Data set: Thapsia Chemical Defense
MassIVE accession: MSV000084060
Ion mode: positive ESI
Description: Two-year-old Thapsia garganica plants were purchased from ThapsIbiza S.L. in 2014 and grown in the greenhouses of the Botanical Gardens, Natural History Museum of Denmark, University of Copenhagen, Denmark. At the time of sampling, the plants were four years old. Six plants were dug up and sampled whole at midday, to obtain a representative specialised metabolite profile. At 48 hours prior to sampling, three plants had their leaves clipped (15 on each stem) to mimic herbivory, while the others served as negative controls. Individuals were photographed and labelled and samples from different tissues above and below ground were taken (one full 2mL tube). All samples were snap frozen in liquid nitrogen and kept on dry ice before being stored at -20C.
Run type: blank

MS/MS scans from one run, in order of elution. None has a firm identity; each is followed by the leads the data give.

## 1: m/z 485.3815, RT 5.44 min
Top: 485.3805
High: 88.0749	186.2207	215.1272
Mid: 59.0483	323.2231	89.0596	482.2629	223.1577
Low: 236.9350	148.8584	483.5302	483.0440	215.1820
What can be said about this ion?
Small ions: 89.0596 C4H9O2+, 88.0749 C4H10NO+, 59.0483 C3H7O+.

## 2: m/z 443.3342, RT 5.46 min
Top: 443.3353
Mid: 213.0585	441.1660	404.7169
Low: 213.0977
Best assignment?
Best ion formula, uncertain: C23H48NaO6+. A better scan would help confirm this.

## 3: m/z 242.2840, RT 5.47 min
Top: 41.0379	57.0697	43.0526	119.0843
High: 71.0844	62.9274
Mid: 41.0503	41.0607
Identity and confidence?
The ion is C16H36N+. A better scan would help confirm this.
Peak formulas, by exact mass: 41.0379 = C3H5+; 57.0697 = C4H9+; 71.0844 = C5H11+
